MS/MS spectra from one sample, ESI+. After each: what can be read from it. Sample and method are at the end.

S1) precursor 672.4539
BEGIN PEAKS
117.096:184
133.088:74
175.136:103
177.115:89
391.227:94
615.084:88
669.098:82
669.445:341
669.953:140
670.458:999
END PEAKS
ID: Ion formula probably C32H66NO13+. The call may need more than this one scan. Some main peaks are unassigned, so the spectrum may be mixed. RT = 8.8 min

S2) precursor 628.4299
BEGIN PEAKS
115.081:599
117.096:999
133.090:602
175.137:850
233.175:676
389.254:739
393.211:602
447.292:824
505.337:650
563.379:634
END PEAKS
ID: Likely siloxane background ion. A better scan would help confirm this. Estimated probability 0.93. RT = 8.9 min

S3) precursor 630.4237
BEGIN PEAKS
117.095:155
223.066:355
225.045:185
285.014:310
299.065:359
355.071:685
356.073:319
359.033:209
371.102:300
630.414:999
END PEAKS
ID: Likely siloxane background ion. Estimated probability 0.95. RT = 9.0 min

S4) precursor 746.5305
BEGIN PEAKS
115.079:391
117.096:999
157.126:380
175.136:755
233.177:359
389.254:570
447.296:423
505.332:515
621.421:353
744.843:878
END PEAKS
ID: Ion formula probably C36H76NO14+. The call may need more than this one scan. RT = 9.3 min

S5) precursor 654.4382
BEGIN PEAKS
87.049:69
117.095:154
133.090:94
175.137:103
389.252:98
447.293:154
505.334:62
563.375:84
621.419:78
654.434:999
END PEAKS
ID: Losses from the precursor: C3H9NO2 to 563.375. RT = 9.3 min

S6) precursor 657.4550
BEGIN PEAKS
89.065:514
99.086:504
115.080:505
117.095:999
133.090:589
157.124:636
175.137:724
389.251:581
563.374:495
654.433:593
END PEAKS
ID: Ion formula probably C34H66NaO10+. The call may need more than this one scan. Some main peaks are unassigned, so the spectrum may be mixed. RT = 9.5 min

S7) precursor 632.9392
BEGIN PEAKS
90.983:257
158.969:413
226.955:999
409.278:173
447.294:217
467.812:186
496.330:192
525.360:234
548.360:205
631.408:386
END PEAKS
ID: Likely inorganic or metal-containing ion. A better scan would help confirm this. Estimated probability 0.74. RT = 11.9 min

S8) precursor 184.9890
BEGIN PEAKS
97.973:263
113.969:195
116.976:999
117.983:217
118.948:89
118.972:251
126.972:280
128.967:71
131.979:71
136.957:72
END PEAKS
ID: Likely inorganic or metal-containing ion. Estimated probability 0.80. RT = 12.4 min

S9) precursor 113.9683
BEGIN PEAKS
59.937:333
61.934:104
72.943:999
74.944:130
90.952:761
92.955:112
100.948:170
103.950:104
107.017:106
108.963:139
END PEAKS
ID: Likely inorganic or metal-containing ion. Estimated probability 0.80. RT = 12.4 min

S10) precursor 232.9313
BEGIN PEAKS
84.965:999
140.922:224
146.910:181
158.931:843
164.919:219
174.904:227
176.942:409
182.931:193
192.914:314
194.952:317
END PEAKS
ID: Likely inorganic or metal-containing ion. Estimated probability 0.80. RT = 12.5 min

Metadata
Sample origin: Mus musculus
MS platform: impact
This injection: health: Chagas disease (infected); method: LC-MS C18 positive ESI, maXis Impact; infection phase: post; latitude and longitude as deposited: 32.84 N, 117.26 W; treatment: Trypanosoma cruzi infection (CL+Luc); extract: 50% methanol; time: day 21 post-infection; material: feces
